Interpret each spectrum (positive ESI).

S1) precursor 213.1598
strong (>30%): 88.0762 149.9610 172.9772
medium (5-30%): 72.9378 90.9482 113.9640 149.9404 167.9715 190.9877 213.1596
Best ion formula, uncertain: C11H21N2O2+. Some main peaks are unassigned, so the spectrum may be mixed. Observed at 9.0 min.

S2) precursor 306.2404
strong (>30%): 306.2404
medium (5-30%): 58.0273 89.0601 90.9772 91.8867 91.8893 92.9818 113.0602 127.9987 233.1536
The ion is C17H33NNaO2+. This ion alone may not settle the call. Observed at 5.4 min.

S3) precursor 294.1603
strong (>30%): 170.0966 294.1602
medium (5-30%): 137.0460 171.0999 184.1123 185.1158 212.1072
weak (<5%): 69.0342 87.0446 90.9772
Likely ondansetron, Cc1nccn1CC1CCc2c(c3ccccc3n2C)C1=O (C18H19N3O, [M+H]+). Likely class: Indoles and derivatives. Estimated probability 0.90. Observed at 3.0 min.
Ranked candidates for C18H19N3O [M+H]+: ondansetron, Cc1nccn1CC1CCc2c(c3ccccc3n2C)C1=O, p=0.90; something else, p=0.10
Annotated peaks: 69.0342 C4H5O+; 170.0966 C12H12N+; 184.1123 C13H14N+; 212.1072 C14H14NO+; 294.1602 precursor

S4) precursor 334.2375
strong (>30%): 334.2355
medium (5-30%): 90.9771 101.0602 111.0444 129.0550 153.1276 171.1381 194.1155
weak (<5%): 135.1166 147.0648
Ranked ion formulas (unconfirmed): C20H32NO3+ 0.50. The first would be C20H31NO3 as [M+H]+. Under C20H32NO3+: fragment formulas: 171.1381 C10H19O2+, 153.1276 C10H17O+, 135.1166 C10H15+, 129.0550 C6H9O3+, 111.0444 C6H7O2+, 101.0602 C5H9O2+. Observed at 4.2 min.

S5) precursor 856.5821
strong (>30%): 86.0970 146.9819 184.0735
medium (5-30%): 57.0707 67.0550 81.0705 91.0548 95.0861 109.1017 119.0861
Likely the lipid PC 40:6 (C48H84NO8P, [M+Na]+). Estimated probability 0.89. Observed at 6.9 min.
Annotated peaks: 57.0707 C4H9+; 67.0550 C5H7+; 81.0705 C6H9+; 86.0970 C5H12N+; 91.0548 C7H7+; 95.0861 C7H11+; 109.1017 C8H13+; 119.0861 C9H11+; 146.9819 C2H5NaO4P+

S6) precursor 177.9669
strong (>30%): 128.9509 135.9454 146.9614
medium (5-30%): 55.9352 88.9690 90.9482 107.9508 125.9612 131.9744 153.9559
Reads as inorganic or metal-containing ion. Estimated probability 0.80. Observed at 8.9 min.

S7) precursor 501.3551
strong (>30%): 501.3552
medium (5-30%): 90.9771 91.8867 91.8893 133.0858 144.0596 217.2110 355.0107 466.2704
The ion is C29H50NaO5+. This ion alone may not settle the call. Observed at 6.7 min.

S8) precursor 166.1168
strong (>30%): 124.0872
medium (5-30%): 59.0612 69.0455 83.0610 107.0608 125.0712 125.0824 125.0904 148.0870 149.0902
The ion is C8H13N4+. What was isolated is the M+1 isotope of that ion. Estimated probability 0.98. Observed at 8.2 min.

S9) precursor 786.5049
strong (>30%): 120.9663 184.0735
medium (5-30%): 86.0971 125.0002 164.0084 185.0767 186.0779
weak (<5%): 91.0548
Best ion formula, uncertain: C43H74NNaO8P+. Likely class: Glycerophospholipids. Estimated probability 0.77. Observed at 6.9 min.
Annotated peaks: 86.0971 C5H12N+; 91.0548 C7H7+; 164.0084 C2H8NNaO4P+

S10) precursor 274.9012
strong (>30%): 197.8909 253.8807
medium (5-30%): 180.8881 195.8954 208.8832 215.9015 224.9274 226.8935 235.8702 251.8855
Reads as inorganic or metal-containing ion. Estimated probability 0.80. Observed at 8.6 min.

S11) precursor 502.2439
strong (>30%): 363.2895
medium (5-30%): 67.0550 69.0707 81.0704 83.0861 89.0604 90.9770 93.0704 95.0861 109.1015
Fragments with one fitting formula: 109.1015 C8H13+, 95.0861 C7H11+, 93.0704 C7H9+, 89.0604 C4H9O2+, 83.0861 C6H11+, 81.0704 C6H9+. Observed at 5.2 min.

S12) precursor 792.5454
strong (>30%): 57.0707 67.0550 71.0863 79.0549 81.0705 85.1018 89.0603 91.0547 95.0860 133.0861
Fragments with one fitting formula: 133.0861 C6H13O3+, 95.0860 C7H11+, 91.0547 C7H7+, 89.0603 C4H9O2+, 85.1018 C6H13+, 81.0705 C6H9+, 79.0549 C6H7+. Observed at 5.9 min.

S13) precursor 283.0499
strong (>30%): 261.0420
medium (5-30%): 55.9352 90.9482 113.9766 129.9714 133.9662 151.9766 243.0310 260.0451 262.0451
Likely iron adduct ion: FeC11H17NO4+. Estimated probability 0.83. Observed at 3.1 min.

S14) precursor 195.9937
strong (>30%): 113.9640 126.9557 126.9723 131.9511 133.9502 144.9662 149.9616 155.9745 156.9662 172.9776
Reads as inorganic or metal-containing ion. Estimated probability 0.80. Observed at 9.8 min.

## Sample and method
Organism or sample type: Homo sapiens
Acquired on: Q Exactive
Study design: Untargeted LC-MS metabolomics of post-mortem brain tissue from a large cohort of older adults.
Run details: material: brain tissue
Dataset: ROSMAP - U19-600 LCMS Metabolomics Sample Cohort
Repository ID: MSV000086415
